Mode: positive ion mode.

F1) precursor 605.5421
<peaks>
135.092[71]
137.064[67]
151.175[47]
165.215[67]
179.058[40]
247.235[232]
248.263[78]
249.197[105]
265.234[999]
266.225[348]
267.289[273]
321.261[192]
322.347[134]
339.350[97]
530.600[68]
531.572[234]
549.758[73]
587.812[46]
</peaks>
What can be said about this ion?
Ion formula probably C39H71O4+. The selected precursor is its M+2 isotope peak. Eluted at 60.1 min.

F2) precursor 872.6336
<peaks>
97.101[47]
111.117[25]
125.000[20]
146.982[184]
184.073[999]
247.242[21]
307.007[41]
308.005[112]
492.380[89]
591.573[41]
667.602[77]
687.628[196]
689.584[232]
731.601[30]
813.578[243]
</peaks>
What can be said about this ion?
C48H91NO10P+; most likely C48H90NO10P as [M+H]+. No structure assigned. Class: Glycerophospholipids. Eluted at 60.7 min.
Peak formulas, by exact mass: m/z 687.628 C45H83O4+; m/z 667.602 C45H79O3+; m/z 591.573 C39H75O3+; m/z 492.380 C26H55NO5P+; m/z 184.073 C5H15NO4P+; m/z 97.101 C7H13+

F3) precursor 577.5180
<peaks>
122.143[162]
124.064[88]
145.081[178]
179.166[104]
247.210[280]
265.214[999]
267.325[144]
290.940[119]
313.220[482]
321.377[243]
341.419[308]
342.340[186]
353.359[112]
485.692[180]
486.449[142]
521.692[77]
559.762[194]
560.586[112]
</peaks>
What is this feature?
The ion is C37H69O4+. A better scan would help confirm this. Eluted at 60.6 min.

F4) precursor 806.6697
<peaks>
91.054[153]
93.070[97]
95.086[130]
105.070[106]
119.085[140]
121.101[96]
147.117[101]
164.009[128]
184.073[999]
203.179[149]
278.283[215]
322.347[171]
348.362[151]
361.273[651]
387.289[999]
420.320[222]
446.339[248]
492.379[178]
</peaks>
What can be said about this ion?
Low-mass fragments fit 147.117 C11H15+, 121.101 C9H13+, 119.085 C9H11+, 105.070 C8H9+, 95.086 C7H11+, 93.070 C7H9+, 91.054 C7H7+. Often a marker: 91.054 (benzyl or tropylium); isomers are possible. Eluted at 60.5 min.

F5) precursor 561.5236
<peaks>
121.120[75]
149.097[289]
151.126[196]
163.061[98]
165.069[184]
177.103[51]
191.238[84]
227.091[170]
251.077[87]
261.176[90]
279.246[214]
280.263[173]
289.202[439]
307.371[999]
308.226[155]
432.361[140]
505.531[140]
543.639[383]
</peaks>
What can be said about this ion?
Ion formula probably C37H69O3+. Another ion of the same compound would help confirm this. Much of the strong signal is not assigned to this ion. Eluted at 60.5 min.

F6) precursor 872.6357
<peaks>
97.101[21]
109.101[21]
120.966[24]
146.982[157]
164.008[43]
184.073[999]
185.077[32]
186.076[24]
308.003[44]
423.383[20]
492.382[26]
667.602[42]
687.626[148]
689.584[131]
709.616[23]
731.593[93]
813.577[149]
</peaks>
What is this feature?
C48H91NO10P+; most likely C48H90NO10P as [M+H]+. No structure assigned. Eluted at 61.7 min.
Peak formulas, by exact mass: m/z 731.593 C42H84O7P+; m/z 687.626 C45H83O4+; m/z 667.602 C45H79O3+; m/z 184.073 C5H15NO4P+

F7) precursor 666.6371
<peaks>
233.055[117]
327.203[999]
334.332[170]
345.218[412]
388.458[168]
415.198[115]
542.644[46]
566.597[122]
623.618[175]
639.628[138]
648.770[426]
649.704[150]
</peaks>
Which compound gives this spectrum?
The ion is C42H84NO4+. A better scan would help confirm this. Eluted at 61.6 min.

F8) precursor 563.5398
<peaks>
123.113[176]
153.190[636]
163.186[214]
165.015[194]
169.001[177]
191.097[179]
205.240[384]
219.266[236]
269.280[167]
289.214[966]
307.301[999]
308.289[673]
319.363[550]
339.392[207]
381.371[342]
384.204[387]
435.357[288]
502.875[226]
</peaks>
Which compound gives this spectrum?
Ion formula probably C37H71O3+. Eluted at 62.2 min.

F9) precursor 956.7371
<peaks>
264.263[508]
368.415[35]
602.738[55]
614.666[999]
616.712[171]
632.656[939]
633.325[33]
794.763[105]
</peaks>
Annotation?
The ion is C54H102NO12+. A better scan would help confirm this. Eluted at 61.0 min.

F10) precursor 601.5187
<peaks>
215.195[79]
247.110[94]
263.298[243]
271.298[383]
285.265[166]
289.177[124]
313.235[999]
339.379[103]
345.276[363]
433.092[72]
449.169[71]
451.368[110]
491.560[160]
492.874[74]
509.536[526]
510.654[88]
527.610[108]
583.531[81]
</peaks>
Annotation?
Ion formula probably C39H69O4+. A better scan would help confirm this. Eluted at 60.2 min.

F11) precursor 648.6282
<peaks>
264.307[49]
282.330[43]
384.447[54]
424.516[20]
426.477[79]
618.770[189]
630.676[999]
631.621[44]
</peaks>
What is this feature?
The ion is C42H82NO3+. A better scan would help confirm this. Much of the strong signal is not assigned to this ion. Eluted at 60.3 min.

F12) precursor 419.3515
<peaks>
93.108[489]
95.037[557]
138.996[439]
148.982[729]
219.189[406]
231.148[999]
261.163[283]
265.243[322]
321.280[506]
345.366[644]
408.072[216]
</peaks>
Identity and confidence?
Ion formula probably C27H47O3+. A better scan would help confirm this. Eluted at 60.7 min.

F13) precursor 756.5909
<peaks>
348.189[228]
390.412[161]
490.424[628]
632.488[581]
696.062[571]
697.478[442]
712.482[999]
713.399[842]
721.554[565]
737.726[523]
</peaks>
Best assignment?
Ion formula probably C43H83NO7P+. Eluted at 61.2 min.

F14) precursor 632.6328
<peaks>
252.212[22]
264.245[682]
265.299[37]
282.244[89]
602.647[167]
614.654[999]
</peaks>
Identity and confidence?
The ion is C42H82NO2+. A better scan would help confirm this. Eluted at 61.0 min.

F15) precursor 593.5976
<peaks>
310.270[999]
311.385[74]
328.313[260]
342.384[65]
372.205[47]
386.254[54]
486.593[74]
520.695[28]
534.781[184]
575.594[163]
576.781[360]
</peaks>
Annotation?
The ion is C38H77N2O2+. A better scan would help confirm this. Much of the strong signal is not assigned to this ion. Eluted at 61.6 min.

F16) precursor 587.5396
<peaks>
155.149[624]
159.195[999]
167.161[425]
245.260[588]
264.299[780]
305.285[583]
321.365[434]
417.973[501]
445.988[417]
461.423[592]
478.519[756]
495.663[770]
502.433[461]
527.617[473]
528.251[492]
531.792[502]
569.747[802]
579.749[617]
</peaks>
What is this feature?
The ion is C39H71O3+. Another ion of the same compound would help confirm this. Eluted at 61.2 min.

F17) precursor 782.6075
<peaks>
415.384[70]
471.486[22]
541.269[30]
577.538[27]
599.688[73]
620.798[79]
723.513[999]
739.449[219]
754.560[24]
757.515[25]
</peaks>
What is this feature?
Ion formula probably C45H85NO7P+. A better scan would help confirm this. Eluted at 62.0 min.

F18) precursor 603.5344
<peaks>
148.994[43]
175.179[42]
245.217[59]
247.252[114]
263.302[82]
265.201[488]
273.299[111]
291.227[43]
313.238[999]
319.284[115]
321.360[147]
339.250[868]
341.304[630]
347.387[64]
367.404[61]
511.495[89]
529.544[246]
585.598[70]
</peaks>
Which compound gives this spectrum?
Ion formula probably C39H71O4+. Eluted at 61.0 min.

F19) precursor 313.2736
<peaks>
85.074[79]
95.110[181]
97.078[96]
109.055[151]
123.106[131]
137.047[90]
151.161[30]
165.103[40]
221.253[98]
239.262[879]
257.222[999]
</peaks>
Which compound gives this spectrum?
The ion is C19H37O3+. A better scan would help confirm this. Much of the strong signal is not assigned to this ion. Eluted at 61.8 min.

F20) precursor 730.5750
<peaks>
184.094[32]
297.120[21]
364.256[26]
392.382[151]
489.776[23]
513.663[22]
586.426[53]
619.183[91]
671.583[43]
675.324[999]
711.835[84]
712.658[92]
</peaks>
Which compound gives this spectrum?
The ion is C41H81NO7P+. A better scan would help confirm this. Much of the strong signal is not assigned to this ion. Eluted at 61.9 min.

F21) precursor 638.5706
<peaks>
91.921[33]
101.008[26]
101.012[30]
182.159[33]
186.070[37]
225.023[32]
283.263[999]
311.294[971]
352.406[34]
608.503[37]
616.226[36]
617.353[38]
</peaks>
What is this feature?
C39H76NO5+; most likely C39H72O5 as [M+NH4]+. No structure assigned. Eluted at 60.9 min.
Peak formulas, by exact mass: m/z 311.294 C20H39O2+; m/z 283.263 C18H35O2+

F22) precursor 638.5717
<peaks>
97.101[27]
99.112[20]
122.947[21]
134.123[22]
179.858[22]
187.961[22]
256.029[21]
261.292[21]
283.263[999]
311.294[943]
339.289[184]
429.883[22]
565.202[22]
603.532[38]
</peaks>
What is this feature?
Ion formula probably C39H76NO5+. Eluted at 59.9 min.
Peak formulas, by exact mass: m/z 339.289 C21H39O3+; m/z 311.294 C20H39O2+; m/z 283.263 C18H35O2+

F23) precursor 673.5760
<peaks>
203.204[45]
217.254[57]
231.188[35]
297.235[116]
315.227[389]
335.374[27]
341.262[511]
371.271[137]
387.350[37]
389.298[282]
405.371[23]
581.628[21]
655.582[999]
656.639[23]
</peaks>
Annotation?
The ion is C43H77O5+. A better scan would help confirm this. Much of the strong signal is not assigned to this ion. Eluted at 62.1 min.

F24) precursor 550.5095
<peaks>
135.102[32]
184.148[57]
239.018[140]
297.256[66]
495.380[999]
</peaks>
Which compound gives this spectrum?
Ion formula probably C35H66NO3+. The selected precursor is its M+2 isotope peak. Eluted at 60.7 min.

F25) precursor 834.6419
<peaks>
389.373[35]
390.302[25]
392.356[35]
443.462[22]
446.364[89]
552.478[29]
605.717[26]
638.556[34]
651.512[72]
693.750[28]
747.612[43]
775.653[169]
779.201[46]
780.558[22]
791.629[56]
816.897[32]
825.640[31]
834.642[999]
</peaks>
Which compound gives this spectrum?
The ion is C49H89NO7P+. A better scan would help confirm this. Eluted at 61.9 min.

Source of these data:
Species: Homo sapiens
Acquired on: LTQ Orbitrap Velos
Preparation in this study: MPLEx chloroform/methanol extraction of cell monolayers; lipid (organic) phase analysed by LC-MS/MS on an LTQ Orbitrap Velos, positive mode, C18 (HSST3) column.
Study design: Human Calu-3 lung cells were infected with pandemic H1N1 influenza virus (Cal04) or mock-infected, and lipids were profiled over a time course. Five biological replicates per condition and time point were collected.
Sample metadata: strain: Calu-3; extract: MPLEx chloroform/methanol, organic phase (lipids); method: lipidomics LC-MS/MS, positive mode, C18 column, LTQ Orbitrap Velos; time: 36 h; treatment: mock infection; material: cultured lung cells, lipid extract
Dataset: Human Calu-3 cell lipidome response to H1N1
Keywords: omics, lipidomics, H7N9
